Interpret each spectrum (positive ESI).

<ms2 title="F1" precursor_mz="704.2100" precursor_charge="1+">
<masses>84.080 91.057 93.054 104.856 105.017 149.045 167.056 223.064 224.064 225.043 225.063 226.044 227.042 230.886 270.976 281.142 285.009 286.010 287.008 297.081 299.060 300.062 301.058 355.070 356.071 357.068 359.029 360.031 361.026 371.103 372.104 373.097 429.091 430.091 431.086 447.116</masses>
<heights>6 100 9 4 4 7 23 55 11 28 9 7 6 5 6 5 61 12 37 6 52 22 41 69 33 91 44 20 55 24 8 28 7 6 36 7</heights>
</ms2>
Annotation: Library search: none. No formula scored well. Fragments with one fitting formula: 93.054 C3H9O3+, 84.080 C5H10N+. Eluted at 6.0 min.

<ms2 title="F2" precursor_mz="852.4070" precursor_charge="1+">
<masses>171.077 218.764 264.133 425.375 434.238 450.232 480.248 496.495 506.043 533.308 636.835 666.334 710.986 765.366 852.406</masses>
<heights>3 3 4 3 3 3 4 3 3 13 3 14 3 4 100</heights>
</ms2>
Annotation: Tentative composition C35H59N9NaO14+. This ion alone may not settle the call. Confidence 0.72. Eluted at 2.3 min.

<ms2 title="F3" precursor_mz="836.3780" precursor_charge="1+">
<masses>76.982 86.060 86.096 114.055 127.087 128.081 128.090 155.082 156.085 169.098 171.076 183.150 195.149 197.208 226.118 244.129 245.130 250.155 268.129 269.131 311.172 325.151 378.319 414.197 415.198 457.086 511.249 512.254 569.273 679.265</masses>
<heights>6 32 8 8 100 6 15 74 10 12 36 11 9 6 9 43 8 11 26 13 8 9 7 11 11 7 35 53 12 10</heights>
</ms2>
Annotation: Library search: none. No formula scored well. Fragments with one fitting formula: 171.076 C7H11N2O3+, 128.081 C5H10N3O+, 114.055 C5H8NO2+, 86.096 C5H12N+, 86.060 C4H8NO+. Eluted at 1.9 min.

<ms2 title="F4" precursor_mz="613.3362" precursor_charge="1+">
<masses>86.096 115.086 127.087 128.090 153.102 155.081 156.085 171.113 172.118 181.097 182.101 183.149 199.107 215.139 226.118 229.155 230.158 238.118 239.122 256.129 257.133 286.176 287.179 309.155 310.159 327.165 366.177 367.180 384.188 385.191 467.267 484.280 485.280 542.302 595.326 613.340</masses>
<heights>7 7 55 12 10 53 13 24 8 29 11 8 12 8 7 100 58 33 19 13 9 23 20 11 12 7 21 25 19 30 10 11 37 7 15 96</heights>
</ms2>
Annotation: Tentative composition C27H46N7O9+. The selected precursor is its M+1 isotope peak. Confidence 0.70. Eluted at 2.0 min.

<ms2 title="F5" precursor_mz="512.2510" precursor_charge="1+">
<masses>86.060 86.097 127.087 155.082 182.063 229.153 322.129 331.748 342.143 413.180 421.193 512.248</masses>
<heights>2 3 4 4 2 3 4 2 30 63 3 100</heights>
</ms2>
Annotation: Tentative composition C24H35N5NaO6+. This ion alone may not settle the call. Confidence 0.73. Eluted at 2.2 min.
Peak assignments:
512.248: C24H35N5NaO6+ (precursor)
229.153: C9H22N2NaO3+
155.082: C7H11N2O2+
127.087: C6H11N2O+
86.097: C5H12N+

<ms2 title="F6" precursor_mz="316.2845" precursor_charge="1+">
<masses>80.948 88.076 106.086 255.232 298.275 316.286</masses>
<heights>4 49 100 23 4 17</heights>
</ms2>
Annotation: Likely N,N-bis(2-hydroxyethyl)tetradecanamide, CCCCCCCCCCCCCC(=O)N(CCO)CCO or a close isomer (C18H37NO3, [M+H]+). Class: Fatty Acyls. Confidence 0.73. Eluted at 5.2 min.
Candidates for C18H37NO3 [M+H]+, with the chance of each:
0.73 N,N-bis(2-hydroxyethyl)tetradecanamide, CCCCCCCCCCCCCC(=O)N(CCO)CCO
0.27 not listed
Peak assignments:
316.286: C18H38NO3+ (precursor)
255.232: C16H31O2+
106.086: C4H12NO2+
88.076: C4H10NO+

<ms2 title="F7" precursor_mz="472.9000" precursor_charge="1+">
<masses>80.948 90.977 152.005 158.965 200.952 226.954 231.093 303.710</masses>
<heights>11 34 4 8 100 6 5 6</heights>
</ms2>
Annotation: Likely inorganic or metal-containing ion. Confidence 0.80. Eluted at 7.7 min.

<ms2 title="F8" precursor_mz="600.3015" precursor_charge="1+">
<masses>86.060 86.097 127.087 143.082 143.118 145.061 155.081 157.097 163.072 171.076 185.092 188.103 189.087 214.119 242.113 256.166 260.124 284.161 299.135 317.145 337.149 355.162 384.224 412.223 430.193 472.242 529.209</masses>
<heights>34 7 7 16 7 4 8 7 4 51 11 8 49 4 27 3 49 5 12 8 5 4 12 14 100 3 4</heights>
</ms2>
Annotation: C25H42N7O10+; most likely C25H41N7O10 as [M+H]+. No structure assigned. Confidence 0.81. Eluted at 1.5 min.
Peak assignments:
430.193: C17H28N5O8+
412.223: C23H30N3O4+
260.124: C10H18N3O5+
189.087: C7H13N2O4+
188.103: C7H14N3O3+
185.092: C8H13N2O3+
171.076: C7H11N2O3+
163.072: C5H11N2O4+
157.097: C7H13N2O2+
155.081: C7H11N2O2+
145.061: C5H9N2O3+
143.118: C7H15N2O+
143.082: C6H11N2O2+
127.087: C6H11N2O+
86.097: C5H12N+
86.060: C4H8NO+

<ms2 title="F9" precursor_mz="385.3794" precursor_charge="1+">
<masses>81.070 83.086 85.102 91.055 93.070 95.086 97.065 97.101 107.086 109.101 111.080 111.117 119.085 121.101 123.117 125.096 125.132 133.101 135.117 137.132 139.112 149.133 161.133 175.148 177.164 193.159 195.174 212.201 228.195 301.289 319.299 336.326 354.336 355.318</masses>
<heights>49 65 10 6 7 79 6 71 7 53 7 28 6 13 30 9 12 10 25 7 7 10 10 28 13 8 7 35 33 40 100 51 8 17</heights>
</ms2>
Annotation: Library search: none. Formula candidates: C23H49N2O2+ 0.37. Fragments with one fitting formula: 161.133 C12H17+, 149.133 C11H17+, 137.132 C10H17+, 135.117 C10H15+, 133.101 C10H13+, 125.132 C9H17+, 123.117 C9H15+, 121.101 C9H13+, 119.085 C9H11+, 111.117 C8H15+, 109.101 C8H13+, 107.086 C8H11+, 97.101 C7H13+, 97.065 C6H9O+, 95.086 C7H11+, 93.070 C7H9+, 91.055 C7H7+, 85.102 C6H13+, 83.086 C6H11+, 81.070 C6H9+. Eluted at 5.7 min.

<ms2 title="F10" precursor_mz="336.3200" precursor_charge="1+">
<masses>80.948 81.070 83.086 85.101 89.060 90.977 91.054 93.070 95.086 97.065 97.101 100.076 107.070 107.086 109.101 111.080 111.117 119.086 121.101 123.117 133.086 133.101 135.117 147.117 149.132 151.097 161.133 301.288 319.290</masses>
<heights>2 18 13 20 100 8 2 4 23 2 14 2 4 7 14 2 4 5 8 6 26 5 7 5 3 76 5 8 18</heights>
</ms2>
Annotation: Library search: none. No formula scored well. Fragments with one fitting formula: 135.117 C10H15+, 133.101 C10H13+, 123.117 C9H15+, 121.101 C9H13+, 109.101 C8H13+, 107.086 C8H11+, 97.101 C7H13+, 95.086 C7H11+, 89.060 C4H9O2+, 85.101 C6H13+, 83.086 C6H11+, 81.070 C6H9+. Commonly read as 89.060 (polyethylene glycol unit), though other structures fit. Eluted at 5.5 min.

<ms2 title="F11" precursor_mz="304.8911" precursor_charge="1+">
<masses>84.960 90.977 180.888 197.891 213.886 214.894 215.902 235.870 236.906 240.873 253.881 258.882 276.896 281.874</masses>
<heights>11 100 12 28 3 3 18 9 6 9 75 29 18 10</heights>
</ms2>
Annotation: Likely inorganic or metal-containing ion. Confidence 0.80. Eluted at 7.8 min.

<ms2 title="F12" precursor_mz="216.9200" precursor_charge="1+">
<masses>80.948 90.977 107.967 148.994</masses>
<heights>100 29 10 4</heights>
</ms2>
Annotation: Likely inorganic or metal-containing ion. Confidence 0.65. Eluted at 7.2 min.

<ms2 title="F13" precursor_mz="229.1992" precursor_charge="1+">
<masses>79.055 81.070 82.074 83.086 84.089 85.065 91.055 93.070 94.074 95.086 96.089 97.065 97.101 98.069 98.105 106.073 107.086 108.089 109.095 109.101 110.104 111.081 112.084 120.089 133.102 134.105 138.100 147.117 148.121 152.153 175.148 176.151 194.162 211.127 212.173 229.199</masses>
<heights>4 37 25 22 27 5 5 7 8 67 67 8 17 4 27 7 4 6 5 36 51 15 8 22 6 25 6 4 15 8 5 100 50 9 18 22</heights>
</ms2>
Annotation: Composition C13H26NO2+; not identified further. The selected precursor is its M+1 isotope peak. Eluted at 5.7 min.

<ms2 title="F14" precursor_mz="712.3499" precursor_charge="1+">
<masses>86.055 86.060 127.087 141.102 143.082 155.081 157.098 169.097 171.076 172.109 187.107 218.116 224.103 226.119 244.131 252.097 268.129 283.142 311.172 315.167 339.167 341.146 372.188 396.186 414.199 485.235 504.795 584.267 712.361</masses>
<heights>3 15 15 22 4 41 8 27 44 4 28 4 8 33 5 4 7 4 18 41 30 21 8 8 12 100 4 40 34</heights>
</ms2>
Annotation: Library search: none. No formula scored well. Fragments with one fitting formula: 171.076 C7H11N2O3+, 127.087 C6H11N2O+, 86.060 C4H8NO+. Eluted at 1.0 min.

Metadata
Sample origin: Pseudomonas chlororaphis
Instrument: Q Exactive
Sample metadata: time: 24 h; medium: King's B agar; strain: PCL1606; treatment: monoculture
Data set: PCL1606-amyloliquefaciens defin
